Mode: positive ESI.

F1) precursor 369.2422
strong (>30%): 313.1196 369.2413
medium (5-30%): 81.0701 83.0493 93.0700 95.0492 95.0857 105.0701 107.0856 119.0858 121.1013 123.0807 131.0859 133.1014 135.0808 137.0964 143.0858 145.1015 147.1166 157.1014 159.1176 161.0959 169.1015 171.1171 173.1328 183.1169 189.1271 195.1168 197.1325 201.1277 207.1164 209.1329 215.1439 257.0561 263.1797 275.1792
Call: Best ion formula, uncertain: C24H33O3+. Confidence 0.57. Elutes at 288 s.
Peaks:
81.0701 = C6H9+
83.0493 = C5H7O+
93.0700 = C7H9+
95.0492 = C6H7O+
95.0857 = C7H11+
105.0701 = C8H9+
107.0856 = C8H11+
119.0858 = C9H11+
121.1013 = C9H13+
123.0807 = C8H11O+
131.0859 = C10H11+
133.1014 = C10H13+
135.0808 = C9H11O+
137.0964 = C9H13O+
143.0858 = C11H11+
145.1015 = C11H13+
147.1166 = C11H15+
157.1014 = C12H13+
159.1176 = C12H15+
161.0959 = C11H13O+
169.1015 = C13H13+
171.1171 = C13H15+
173.1328 = C13H17+
183.1169 = C14H15+
189.1271 = C13H17O+
195.1168 = C15H15+
197.1325 = C15H17+
201.1277 = C14H17O+
207.1164 = C16H15+
209.1329 = C16H17+
215.1439 = C15H19O+
263.1797 = C20H23+
275.1792 = C21H23+
369.2413 = precursor

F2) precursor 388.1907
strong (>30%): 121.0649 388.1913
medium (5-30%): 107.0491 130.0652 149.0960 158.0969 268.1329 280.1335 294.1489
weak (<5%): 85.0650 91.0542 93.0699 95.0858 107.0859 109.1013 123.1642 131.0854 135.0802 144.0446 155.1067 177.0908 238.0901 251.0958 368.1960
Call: Candidate ion formulas, none certain: C25H26NO3+ (91% of fragment height); C17H30N3O5S+ (97% of fragment height). Assuming C25H26NO3+: fragments: 294.1489 C19H20NO2+, 280.1335 C18H18NO2+, 268.1329 C17H18NO2+, 177.0908 C11H13O2+, 158.0969 C11H12N+, 155.1067 C9H15O2+, 149.0960 C10H13O+, 144.0446 C9H6NO+, 135.0802 C9H11O+, 131.0854 C10H11+, 130.0652 C9H8N+, 121.0649 C8H9O+, 109.1013 C8H13+, 107.0859 C8H11+, 107.0491 C7H7O+, 95.0858 C7H11+, 93.0699 C7H9+, 91.0542 C7H7+, 85.0650 C5H9O+. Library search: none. Elutes at 290 s.

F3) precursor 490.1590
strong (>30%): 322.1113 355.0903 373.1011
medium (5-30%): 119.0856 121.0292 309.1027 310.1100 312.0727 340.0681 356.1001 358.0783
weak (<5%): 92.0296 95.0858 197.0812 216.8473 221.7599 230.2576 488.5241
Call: Candidate ion formulas, none certain: C19H29N3O10P+ (83% of fragment height). Assuming C19H29N3O10P+: fragments: 373.1011 C11H22N2O10P+, 356.1001 C14H19N3O6P+, 355.0903 C11H20N2O9P+, 197.0812 C10H13O4+, 121.0292 C7H5O2+, 119.0856 C9H11+, 95.0858 C7H11+. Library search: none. Elutes at 293 s.

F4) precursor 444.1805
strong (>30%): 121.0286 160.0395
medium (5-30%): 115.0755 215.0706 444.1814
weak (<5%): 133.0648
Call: Candidate ion formulas, none certain: C27H26NO5+ (86% of fragment height); C19H30N3O7S+ (90% of fragment height). Top candidate: [M+H]+ of C27H25NO5. Assuming C27H26NO5+: peaks explained: 215.0706 C13H11O3+, 160.0395 C9H6NO2+, 121.0286 C7H5O2+, 115.0755 C6H11O2+. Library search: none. Elutes at 295 s.

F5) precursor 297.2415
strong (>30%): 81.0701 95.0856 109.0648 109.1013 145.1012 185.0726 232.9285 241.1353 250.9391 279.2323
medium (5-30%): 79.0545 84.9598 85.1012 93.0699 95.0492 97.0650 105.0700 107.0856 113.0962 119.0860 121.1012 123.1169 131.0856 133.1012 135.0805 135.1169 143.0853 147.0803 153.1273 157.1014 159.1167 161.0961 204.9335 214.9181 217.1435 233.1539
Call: Best ion formula, uncertain: C18H33O3+. Confidence 0.80. Elutes at 296 s.
Peaks:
79.0545 = C6H7+
81.0701 = C6H9+
85.1012 = C6H13+
93.0699 = C7H9+
95.0492 = C6H7O+
95.0856 = C7H11+
97.0650 = C6H9O+
105.0700 = C8H9+
107.0856 = C8H11+
109.0648 = C7H9O+
109.1013 = C8H13+
113.0962 = C7H13O+
119.0860 = C9H11+
121.1012 = C9H13+
123.1169 = C9H15+
131.0856 = C10H11+
133.1012 = C10H13+
135.0805 = C9H11O+
135.1169 = C10H15+
143.0853 = C11H11+
145.1012 = C11H13+
147.0803 = C10H11O+
153.1273 = C10H17O+
157.1014 = C12H13+
159.1167 = C12H15+
161.0961 = C11H13O+
279.2323 = C18H31O2+

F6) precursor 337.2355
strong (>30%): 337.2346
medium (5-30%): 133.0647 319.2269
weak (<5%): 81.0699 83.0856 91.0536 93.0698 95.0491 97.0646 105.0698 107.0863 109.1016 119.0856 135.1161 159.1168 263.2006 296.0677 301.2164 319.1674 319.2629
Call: Low-mass fragments fit 159.1168 C12H15+, 119.0856 C9H11+, 109.1016 C8H13+, 107.0863 C8H11+, 105.0698 C8H9+, 95.0491 C6H7O+, 93.0698 C7H9+, 83.0856 C6H11+, 81.0699 C6H9+. Formula: undetermined. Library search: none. Elutes at 296 s.

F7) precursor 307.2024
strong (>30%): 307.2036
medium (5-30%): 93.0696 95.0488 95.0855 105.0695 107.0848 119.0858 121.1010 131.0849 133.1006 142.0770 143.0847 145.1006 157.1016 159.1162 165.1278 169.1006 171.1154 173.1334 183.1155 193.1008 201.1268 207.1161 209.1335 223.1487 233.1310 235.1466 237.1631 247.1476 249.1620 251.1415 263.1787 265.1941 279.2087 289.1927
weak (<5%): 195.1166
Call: Best ion formula, uncertain: C15H32O4P+. May be an in-source fragment. Confidence 0.71. Elutes at 298 s.
Peaks:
93.0696 = C7H9+
95.0488 = C6H7O+
95.0855 = C7H11+
105.0695 = C8H9+
107.0848 = C8H11+
119.0858 = C9H11+
121.1010 = C9H13+
131.0849 = C10H11+
133.1006 = C10H13+
145.1006 = C11H13+
157.1016 = C12H13+
159.1162 = C12H15+
165.1278 = C11H17O+
173.1334 = C13H17+
183.1155 = C7H20O3P+
233.1310 = C11H22O3P+
235.1466 = C11H24O3P+
249.1620 = C12H26O3P+
251.1415 = C11H24O4P+
265.1941 = C13H30O3P+
279.2087 = C14H32O3P+
289.1927 = C15H30O3P+
307.2036 = precursor

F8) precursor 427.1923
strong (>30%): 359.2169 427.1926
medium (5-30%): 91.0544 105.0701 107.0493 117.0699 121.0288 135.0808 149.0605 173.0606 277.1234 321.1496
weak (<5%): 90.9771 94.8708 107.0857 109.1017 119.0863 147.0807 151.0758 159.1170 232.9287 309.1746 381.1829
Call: Low-mass fragments fit 159.1170 C12H15+, 151.0758 C9H11O2+, 135.0808 C9H11O+, 119.0863 C9H11+, 117.0699 C9H9+, 109.1017 C8H13+, 107.0857 C8H11+, 107.0493 C7H7O+, 105.0701 C8H9+, 91.0544 C7H7+. Often a marker: 91.0544 (benzyl or tropylium); isomers are possible. Formula: undetermined. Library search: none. Elutes at 298 s.

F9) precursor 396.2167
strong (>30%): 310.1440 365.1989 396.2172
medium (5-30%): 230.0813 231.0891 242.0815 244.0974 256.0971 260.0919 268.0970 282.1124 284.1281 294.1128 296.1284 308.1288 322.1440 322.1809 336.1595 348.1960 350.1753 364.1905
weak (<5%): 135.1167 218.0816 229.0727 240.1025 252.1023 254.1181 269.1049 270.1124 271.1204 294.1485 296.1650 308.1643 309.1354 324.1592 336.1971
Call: Likely formula C24H29NO4 ([M+H]+, ion C24H30NO4+). Confidence 0.82. Elutes at 311 s.
Peaks:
230.0813 = C13H12NO3+
242.0815 = C14H12NO3+
244.0974 = C14H14NO3+
256.0971 = C15H14NO3+
260.0919 = C14H14NO4+
268.0970 = C16H14NO3+
270.1124 = C16H16NO3+
282.1124 = C17H16NO3+
284.1281 = C17H18NO3+
294.1128 = C18H16NO3+
294.1485 = C19H20NO2+
296.1284 = C18H18NO3+
296.1650 = C19H22NO2+
308.1288 = C19H18NO3+
310.1440 = C19H20NO3+
322.1440 = C20H20NO3+
322.1809 = C21H24NO2+
336.1595 = C21H22NO3+
348.1960 = C23H26NO2+
350.1753 = C22H24NO3+
364.1905 = C23H26NO3+
365.1989 = C23H27NO3+•
396.2172 = precursor

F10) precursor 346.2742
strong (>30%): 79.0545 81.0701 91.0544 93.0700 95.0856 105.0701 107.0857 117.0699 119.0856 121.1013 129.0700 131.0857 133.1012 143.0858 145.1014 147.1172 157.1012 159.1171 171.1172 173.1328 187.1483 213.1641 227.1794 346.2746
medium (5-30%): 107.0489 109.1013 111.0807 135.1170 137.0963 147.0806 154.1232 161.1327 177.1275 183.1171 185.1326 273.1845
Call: Tentatively the lipid NAE 20:5 (C22H35NO2, [M+H]+). Confidence 0.55. Elutes at 314 s.
Peaks:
79.0545 = C6H7+
81.0701 = C6H9+
91.0544 = C7H7+
93.0700 = C7H9+
95.0856 = C7H11+
105.0701 = C8H9+
107.0489 = C7H7O+
107.0857 = C8H11+
109.1013 = C8H13+
111.0807 = C7H11O+
117.0699 = C9H9+
119.0856 = C9H11+
121.1013 = C9H13+
129.0700 = C10H9+
131.0857 = C10H11+
133.1012 = C10H13+
135.1170 = C10H15+
137.0963 = C9H13O+
143.0858 = C11H11+
145.1014 = C11H13+
147.0806 = C10H11O+
147.1172 = C11H15+
154.1232 = C9H16NO+
157.1012 = C12H13+
159.1171 = C12H15+
161.1327 = C12H17+
171.1172 = C13H15+
173.1328 = C13H17+
177.1275 = C12H17O+
183.1171 = C14H15+
185.1326 = C14H17+
187.1483 = C14H19+
213.1641 = C16H21+
227.1794 = C17H23+
273.1845 = C18H25O2+
346.2746 = precursor

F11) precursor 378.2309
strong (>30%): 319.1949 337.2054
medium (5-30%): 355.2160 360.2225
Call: Candidate ion formulas, none certain: C21H33ClN3O+ (64% of fragment height); C18H36NO5S+ (64% of fragment height); C20H33N3O2P+ (64% of fragment height). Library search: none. Elutes at 316 s.

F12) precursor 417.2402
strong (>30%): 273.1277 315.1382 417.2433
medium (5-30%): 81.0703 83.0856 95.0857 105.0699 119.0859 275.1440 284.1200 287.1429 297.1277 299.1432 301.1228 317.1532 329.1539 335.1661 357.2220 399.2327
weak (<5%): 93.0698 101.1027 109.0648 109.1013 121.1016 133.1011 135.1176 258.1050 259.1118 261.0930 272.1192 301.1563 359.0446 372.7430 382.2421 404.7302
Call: Low-mass fragments fit 135.1176 C10H15+, 133.1011 C10H13+, 121.1016 C9H13+, 119.0859 C9H11+, 109.1013 C8H13+, 109.0648 C7H9O+, 105.0699 C8H9+, 95.0857 C7H11+, 93.0698 C7H9+, 83.0856 C6H11+, 81.0703 C6H9+. Formula: undetermined. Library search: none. Elutes at 321 s.

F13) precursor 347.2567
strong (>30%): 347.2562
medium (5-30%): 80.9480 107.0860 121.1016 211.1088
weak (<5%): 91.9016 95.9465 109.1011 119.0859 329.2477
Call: Best ion formula, uncertain: C20H36NaO3+. This ion alone may not settle the call. Elutes at 322 s.

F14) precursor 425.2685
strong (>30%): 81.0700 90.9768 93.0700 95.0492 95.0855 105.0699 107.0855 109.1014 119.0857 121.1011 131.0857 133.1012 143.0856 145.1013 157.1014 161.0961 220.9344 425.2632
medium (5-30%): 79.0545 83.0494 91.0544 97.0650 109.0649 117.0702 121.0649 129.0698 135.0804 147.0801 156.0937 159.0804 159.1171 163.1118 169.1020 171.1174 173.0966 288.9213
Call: Likely formula C27H36O4 ([M+H]+, ion C27H37O4+). Confidence 0.74. Elutes at 323 s.
Peaks:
79.0545 = C6H7+
81.0700 = C6H9+
83.0494 = C5H7O+
91.0544 = C7H7+
93.0700 = C7H9+
95.0492 = C6H7O+
95.0855 = C7H11+
97.0650 = C6H9O+
105.0699 = C8H9+
107.0855 = C8H11+
109.0649 = C7H9O+
109.1014 = C8H13+
117.0702 = C9H9+
119.0857 = C9H11+
121.0649 = C8H9O+
121.1011 = C9H13+
129.0698 = C10H9+
131.0857 = C10H11+
133.1012 = C10H13+
135.0804 = C9H11O+
143.0856 = C11H11+
145.1013 = C11H13+
147.0801 = C10H11O+
156.0937 = C12H12+•
157.1014 = C12H13+
159.0804 = C11H11O+
159.1171 = C12H15+
161.0961 = C11H13O+
163.1118 = C11H15O+
169.1020 = C13H13+
171.1174 = C13H15+
173.0966 = C12H13O+

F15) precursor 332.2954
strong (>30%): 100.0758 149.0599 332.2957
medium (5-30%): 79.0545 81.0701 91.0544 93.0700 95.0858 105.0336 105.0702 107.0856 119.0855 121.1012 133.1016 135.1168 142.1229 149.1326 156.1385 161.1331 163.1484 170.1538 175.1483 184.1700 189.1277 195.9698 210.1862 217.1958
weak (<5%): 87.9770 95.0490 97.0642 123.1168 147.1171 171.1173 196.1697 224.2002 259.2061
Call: Best ion formula, uncertain: C22H38NO+. Confidence 0.70. Elutes at 323 s.
Peaks:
79.0545 = C6H7+
81.0701 = C6H9+
91.0544 = C7H7+
93.0700 = C7H9+
95.0858 = C7H11+
97.0642 = C6H9O+
100.0758 = C5H10NO+
105.0336 = C7H5O+
105.0702 = C8H9+
107.0856 = C8H11+
119.0855 = C9H11+
121.1012 = C9H13+
123.1168 = C9H15+
133.1016 = C10H13+
135.1168 = C10H15+
142.1229 = C8H16NO+
147.1171 = C11H15+
149.1326 = C11H17+
156.1385 = C9H18NO+
161.1331 = C12H17+
163.1484 = C12H19+
170.1538 = C10H20NO+
171.1173 = C13H15+
175.1483 = C13H19+
184.1700 = C11H22NO+
189.1277 = C13H17O+
196.1697 = C12H22NO+
210.1862 = C13H24NO+
217.1958 = C16H25+
224.2002 = C14H26NO+
259.2061 = C18H27O+
332.2957 = precursor

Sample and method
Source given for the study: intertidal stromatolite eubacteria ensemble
Acquired on: Q Exactive
Preparation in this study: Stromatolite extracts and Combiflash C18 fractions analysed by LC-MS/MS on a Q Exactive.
Sample metadata: setting: intertidal pool
Data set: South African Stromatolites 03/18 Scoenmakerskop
